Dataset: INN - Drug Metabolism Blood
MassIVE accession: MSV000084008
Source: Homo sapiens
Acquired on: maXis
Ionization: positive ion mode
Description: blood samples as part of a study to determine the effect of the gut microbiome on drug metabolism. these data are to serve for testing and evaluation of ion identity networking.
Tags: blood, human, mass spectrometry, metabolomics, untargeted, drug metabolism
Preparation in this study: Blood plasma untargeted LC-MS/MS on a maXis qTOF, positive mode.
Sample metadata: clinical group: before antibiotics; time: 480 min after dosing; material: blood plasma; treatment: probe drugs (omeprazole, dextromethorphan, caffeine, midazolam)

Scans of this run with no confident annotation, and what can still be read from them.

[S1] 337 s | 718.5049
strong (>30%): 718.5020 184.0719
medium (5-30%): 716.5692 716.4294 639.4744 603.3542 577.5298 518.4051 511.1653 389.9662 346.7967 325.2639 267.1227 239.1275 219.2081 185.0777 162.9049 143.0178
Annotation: Ion formula probably C38H73NO9P+.

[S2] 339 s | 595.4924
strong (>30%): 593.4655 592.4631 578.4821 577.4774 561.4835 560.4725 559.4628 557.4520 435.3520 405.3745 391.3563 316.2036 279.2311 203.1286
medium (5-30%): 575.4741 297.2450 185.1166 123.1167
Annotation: Mass differences fit H2O to 577.4774. Ion formula probably C36H67O6+. This scan alone may not settle the call.

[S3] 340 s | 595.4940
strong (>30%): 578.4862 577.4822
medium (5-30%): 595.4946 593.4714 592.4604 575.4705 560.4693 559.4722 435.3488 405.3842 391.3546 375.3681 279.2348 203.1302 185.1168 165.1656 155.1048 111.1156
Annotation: Mass differences fit H2O to 577.4822, 2 H2O to 559.4722. Ion formula probably C36H67O6+.
